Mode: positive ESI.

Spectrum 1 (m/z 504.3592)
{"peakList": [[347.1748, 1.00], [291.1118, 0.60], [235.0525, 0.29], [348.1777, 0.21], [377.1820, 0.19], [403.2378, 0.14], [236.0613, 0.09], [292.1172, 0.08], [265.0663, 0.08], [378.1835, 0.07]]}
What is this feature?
Best ion formula, uncertain: C30H51NO3P+. A better scan would help confirm this. It comes off at 8.5 min.

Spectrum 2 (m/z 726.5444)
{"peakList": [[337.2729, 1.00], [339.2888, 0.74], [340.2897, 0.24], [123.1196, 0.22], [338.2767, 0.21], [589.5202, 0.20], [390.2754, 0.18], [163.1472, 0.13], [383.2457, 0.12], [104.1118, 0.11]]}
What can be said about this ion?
Ion formula C41H77NO7P+; adduct and structure open. It comes off at 9.0 min.

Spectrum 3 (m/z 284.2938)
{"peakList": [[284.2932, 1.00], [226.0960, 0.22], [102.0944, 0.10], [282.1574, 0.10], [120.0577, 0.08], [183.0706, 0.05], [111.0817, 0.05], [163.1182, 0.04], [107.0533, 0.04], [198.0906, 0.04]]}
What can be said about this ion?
Unassigned. It comes off at 7.8 min.

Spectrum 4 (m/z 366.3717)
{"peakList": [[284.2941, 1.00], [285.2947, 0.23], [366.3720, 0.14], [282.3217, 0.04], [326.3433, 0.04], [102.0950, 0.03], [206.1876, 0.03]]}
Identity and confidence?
Ion formula C24H48NO+; adduct and structure open. A better scan would help confirm this. It comes off at 8.8 min.

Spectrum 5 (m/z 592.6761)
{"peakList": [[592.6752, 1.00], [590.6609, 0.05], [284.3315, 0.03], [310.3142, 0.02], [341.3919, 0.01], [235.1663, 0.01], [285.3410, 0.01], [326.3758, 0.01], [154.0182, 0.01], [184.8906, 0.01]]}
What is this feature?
Ion formula C41H86N+; adduct and structure open. A better scan would help confirm this. It comes off at 8.2 min.

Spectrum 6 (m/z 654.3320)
{"peakList": [[581.2430, 1.00, "C29H43O8P2+"], [637.3061, 0.54, "C33H51O8P2+"], [582.2505, 0.45, "C29H44O8P2+•"], [525.1826, 0.38, "C25H35O8P2+"], [337.0244, 0.31, "C11H15O8P2+"], [393.0894, 0.24, "C15H23O8P2+"], [638.3160, 0.23, "C33H52O8P2+•"], [583.2531, 0.21], [526.1854, 0.17], [295.1124, 0.11]]}
Annotation?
[M+NH4]+ of C33H50O8P2; best candidate, uncertain: CC(C)(C)c1ccc(OP2(=O)OCC3(CO2)COP(=O)(Oc2ccc(C(C)(C)C)cc2C(C)(C)C)OC3)c(C(C)(C)C)c1. A better scan would help confirm this. (p = 0.66). It comes off at 7.6 min.
Candidates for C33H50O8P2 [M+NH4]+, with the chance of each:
- CC(C)(C)c1ccc(OP2(=O)OCC3(CO2)COP(=O)(Oc2ccc(C(C)(C)C)cc2C(C)(C)C)OC3)c(C(C)(C)C)c1 66%
- something else 34%

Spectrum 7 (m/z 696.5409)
{"peakList": [[206.1901, 1.00, "C14H24N+"], [234.2210, 0.43], [516.4767, 0.21], [207.1925, 0.19], [517.4809, 0.08], [235.2241, 0.06], [518.4911, 0.04], [189.1654, 0.04, "C14H21+"]]}
Which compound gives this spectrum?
Tentatively the lipid HexCer 34:3;O2 (C40H73NO8, [M+H]+). (p = 0.60). It comes off at 8.7 min.

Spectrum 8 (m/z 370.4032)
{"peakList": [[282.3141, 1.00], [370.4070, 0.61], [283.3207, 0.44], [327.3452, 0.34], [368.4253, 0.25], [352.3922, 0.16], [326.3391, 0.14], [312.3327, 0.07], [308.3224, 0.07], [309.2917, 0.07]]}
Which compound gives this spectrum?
Best ion formula, uncertain: C24H52NO+. A better scan would help confirm this. It comes off at 8.8 min.

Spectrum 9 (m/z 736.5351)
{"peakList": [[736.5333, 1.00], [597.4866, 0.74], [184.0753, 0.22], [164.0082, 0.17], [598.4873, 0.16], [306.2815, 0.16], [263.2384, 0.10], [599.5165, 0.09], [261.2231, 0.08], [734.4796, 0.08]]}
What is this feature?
No confident match or formula. It comes off at 8.7 min.

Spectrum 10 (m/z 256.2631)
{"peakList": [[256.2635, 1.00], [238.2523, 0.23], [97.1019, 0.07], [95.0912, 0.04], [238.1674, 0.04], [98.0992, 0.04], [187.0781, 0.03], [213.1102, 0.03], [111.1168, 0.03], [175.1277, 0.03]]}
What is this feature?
Ion formula C16H34NO+; adduct and structure open. It comes off at 8.0 min.

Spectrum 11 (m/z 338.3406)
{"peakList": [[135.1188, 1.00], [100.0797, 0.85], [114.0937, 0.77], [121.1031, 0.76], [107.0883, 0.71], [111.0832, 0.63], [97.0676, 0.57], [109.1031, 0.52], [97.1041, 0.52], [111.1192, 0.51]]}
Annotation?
Ion formula C22H44NO+; adduct and structure open. A better scan would help confirm this. Much of the strong signal is not assigned to this ion. It comes off at 8.4 min.

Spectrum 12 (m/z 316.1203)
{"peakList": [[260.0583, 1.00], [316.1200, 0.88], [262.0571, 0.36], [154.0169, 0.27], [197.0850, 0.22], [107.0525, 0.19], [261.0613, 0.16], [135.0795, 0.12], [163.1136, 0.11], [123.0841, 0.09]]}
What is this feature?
Precursor loses C4H8 to 260.0583. By mass alone: 163.1136 C11H15O+. It comes off at 8.2 min.

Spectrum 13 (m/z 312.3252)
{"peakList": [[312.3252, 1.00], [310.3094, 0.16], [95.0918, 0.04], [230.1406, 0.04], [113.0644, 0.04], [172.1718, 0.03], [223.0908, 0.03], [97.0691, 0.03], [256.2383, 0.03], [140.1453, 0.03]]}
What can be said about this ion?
Unknown. It comes off at 8.3 min.

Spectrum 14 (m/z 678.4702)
{"peakList": [[184.0740, 1.00, "C5H15NO4P+"], [185.0775, 0.08]]}
Which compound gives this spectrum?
Likely the lipid PC 27:1;O (C35H68NO9P, [M+H]+). (p = 0.71). It comes off at 7.5 min.

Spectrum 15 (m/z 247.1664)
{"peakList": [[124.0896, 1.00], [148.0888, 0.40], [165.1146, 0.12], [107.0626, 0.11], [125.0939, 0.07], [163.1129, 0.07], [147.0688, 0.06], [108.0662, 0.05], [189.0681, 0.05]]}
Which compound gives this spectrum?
Ion formula C12H19N6+; adduct and structure open. A better scan would help confirm this. Much of the strong signal is not assigned to this ion. It comes off at 8.0 min.

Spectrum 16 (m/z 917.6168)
{"peakList": [[259.1689, 1.00, "C17H23O2+"], [415.1753, 0.81, "C23H27O7+"], [471.2376, 0.75, "C27H35O7+"], [527.2993, 0.71], [416.1791, 0.27], [260.1732, 0.24], [528.3027, 0.23], [563.2300, 0.20, "C32H35O9+"], [581.2375, 0.19, "C32H37O10+"], [472.2401, 0.17]]}
What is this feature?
Likely CC(C)(C)c1cc(CCC(=O)OCC(CO)(COC(=O)CCc2cc(C(C)(C)C)c(O)c(C(C)(C)C)c2)COC(=O)CCc2cc(C(C)(C)C)c(O)c(C(C)(C)C)c2)cc(C(C)(C)C)c1O (C56H84O10, [M+H]+). (p = 0.73). It comes off at 8.7 min.
Candidates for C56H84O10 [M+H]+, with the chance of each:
- CC(C)(C)c1cc(CCC(=O)OCC(CO)(COC(=O)CCc2cc(C(C)(C)C)c(O)c(C(C)(C)C)c2)COC(=O)CCc2cc(C(C)(C)C)c(O)c(C(C)(C)C)c2)cc(C(C)(C)C)c1O 73%
- something else 27%

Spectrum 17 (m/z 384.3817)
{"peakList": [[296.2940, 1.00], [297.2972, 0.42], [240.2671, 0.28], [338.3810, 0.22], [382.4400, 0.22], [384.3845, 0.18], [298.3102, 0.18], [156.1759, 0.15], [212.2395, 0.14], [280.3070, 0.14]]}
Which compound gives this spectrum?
Best ion formula, uncertain: C24H50NO2+. It comes off at 9.0 min.

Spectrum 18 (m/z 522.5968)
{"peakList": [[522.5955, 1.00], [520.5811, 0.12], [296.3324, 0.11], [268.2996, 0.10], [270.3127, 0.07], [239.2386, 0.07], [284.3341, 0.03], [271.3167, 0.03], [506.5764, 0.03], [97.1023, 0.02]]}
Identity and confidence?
Formula candidates: C36H76N+ (score 0.41, explains 36%). By mass alone: 97.1023 C7H13+. It comes off at 8.9 min.

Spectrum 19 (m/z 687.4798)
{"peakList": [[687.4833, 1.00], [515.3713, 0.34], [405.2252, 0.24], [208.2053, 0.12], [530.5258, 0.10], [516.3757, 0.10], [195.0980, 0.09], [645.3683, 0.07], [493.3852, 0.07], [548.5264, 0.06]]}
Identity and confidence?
Ion formula C39H68NaO8+; adduct and structure open. A better scan would help confirm this. It comes off at 9.0 min.

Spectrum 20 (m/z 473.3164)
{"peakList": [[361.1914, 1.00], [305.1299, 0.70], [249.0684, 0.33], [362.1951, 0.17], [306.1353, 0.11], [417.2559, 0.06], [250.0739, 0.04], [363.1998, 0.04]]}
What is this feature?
Formula candidates: C31H41N2O2+ (score 0.15, explains 64%). It comes off at 8.4 min.

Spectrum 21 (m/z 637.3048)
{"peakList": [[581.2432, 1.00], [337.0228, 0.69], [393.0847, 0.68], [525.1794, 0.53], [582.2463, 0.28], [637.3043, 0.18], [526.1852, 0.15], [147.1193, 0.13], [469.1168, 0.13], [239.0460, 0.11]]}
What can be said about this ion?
Best ion formula, uncertain: C33H51O8P2+. It comes off at 7.6 min.

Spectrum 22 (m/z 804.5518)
{"peakList": [[146.9833, 1.00, "C2H5NaO4P+"], [621.4842, 0.82], [804.5497, 0.50, "precursor"], [745.4758, 0.44], [622.4868, 0.33], [599.5020, 0.30], [746.4820, 0.22], [623.4951, 0.15], [600.5043, 0.11], [747.4860, 0.10]]}
Best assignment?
Tentatively the lipid PC 36:4 (C44H80NO8P, [M+Na]+). (p = 0.60). It comes off at 8.2 min.

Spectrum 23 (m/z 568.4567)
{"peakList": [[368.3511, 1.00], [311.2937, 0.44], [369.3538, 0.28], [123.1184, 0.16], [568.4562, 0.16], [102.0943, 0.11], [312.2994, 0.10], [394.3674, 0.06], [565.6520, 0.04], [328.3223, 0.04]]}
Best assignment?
Best ion formula, uncertain: C33H62NO6+. A better scan would help confirm this. It comes off at 7.4 min.

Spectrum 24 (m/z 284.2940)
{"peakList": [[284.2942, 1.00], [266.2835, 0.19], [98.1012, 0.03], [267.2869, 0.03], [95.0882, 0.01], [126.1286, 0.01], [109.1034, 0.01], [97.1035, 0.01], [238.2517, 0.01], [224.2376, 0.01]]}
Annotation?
Ion formula C18H38NO+; adduct and structure open. A better scan would help confirm this. It comes off at 8.5 min.

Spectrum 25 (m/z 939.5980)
{"peakList": [[939.5969, 1.00, "precursor"], [937.5820, 0.12], [528.2980, 0.03, "C27H44O10+•"], [527.3015, 0.03], [471.2394, 0.02], [415.1743, 0.02, "C21H28NaO7+"], [472.2395, 0.02], [582.2427, 0.02, "C30H39NaO10+•"], [219.1734, 0.02, "C13H24NaO+"], [620.2863, 0.01]]}
Which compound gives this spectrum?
Best ion formula, uncertain: C56H84NaO10+. This ion alone may not settle the call. (p = 0.80). It comes off at 8.7 min.

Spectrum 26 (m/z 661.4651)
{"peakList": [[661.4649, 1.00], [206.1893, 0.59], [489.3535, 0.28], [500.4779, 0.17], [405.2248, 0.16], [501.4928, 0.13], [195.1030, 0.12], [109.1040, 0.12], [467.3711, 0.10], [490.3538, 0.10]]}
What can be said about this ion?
Best ion formula, uncertain: C37H66NaO8+. This spectrum alone may not be enough to confirm it. It comes off at 8.9 min.

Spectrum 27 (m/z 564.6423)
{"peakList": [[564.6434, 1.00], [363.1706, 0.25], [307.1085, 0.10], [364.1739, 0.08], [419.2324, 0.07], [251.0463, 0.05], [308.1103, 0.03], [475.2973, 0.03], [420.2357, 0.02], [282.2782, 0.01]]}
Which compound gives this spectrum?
Best ion formula, uncertain: C39H82N+. A better scan would help confirm this. It comes off at 8.9 min.

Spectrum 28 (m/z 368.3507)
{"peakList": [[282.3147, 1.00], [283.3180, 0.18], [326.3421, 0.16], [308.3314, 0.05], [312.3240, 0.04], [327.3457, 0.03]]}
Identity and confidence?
Ion formula C23H46NO2+; adduct and structure open. A better scan would help confirm this. It comes off at 9.1 min.

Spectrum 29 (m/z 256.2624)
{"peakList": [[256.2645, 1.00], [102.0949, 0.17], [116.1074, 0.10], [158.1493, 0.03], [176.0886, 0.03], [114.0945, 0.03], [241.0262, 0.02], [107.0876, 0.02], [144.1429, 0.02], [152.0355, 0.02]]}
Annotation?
Best ion formula, uncertain: C16H34NO+. It comes off at 7.2 min.

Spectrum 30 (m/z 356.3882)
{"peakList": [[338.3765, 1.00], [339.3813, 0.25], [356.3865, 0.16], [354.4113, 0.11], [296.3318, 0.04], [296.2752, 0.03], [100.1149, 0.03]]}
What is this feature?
Ion formula C23H50NO+; adduct and structure open. A better scan would help confirm this. It comes off at 7.2 min.

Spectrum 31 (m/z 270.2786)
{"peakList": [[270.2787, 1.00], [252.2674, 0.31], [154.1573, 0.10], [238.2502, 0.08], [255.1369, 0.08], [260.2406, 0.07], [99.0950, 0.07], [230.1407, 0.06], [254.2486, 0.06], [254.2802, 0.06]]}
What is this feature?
Ion formula C17H36NO+; adduct and structure open. It comes off at 8.2 min.

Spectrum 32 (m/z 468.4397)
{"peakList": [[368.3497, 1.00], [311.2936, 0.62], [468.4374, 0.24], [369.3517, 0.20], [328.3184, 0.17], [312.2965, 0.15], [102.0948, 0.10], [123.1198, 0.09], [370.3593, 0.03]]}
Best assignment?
Best ion formula, uncertain: C29H58NO3+. A better scan would help confirm this. It comes off at 7.3 min.

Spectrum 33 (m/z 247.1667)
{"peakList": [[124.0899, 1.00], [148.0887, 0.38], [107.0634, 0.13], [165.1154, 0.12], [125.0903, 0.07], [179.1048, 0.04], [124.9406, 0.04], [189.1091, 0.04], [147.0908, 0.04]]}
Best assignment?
Ion formula C12H19N6+; adduct and structure open. A better scan would help confirm this. Much of the strong signal is not assigned to this ion. It comes off at 8.6 min.

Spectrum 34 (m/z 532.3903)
{"peakList": [[375.2078, 1.00, "C22H32O3P+"], [431.2716, 0.39, "C26H40O3P+"], [376.2115, 0.30], [319.1443, 0.28], [487.3298, 0.15], [432.2747, 0.13], [320.1486, 0.09], [284.3320, 0.07, "C19H42N+"], [263.0865, 0.06], [488.3417, 0.05]]}
What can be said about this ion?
Likely Irgafos 38, CCOP(Oc1c(C)cc(C(C)(C)C)cc1C(C)(C)C)Oc1c(C)cc(C(C)(C)C)cc1C(C)(C)C (C32H51O3P, [M+NH4]+). A better scan would help confirm this. (p = 0.77). It comes off at 8.6 min.
Candidates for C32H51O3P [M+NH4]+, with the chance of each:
- Irgafos 38, CCOP(Oc1c(C)cc(C(C)(C)C)cc1C(C)(C)C)Oc1c(C)cc(C(C)(C)C)cc1C(C)(C)C 77%
- something else 23%

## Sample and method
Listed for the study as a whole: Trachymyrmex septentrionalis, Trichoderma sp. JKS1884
MS platform: maXis
Time: day 4
Extract: dichloromethane:methanol 2:1
Treatment: untreated (dry)
Material: ants
Title: Trachymyrmex septentrionalis fungus garden - time-course colonization with JKS1884
Tags: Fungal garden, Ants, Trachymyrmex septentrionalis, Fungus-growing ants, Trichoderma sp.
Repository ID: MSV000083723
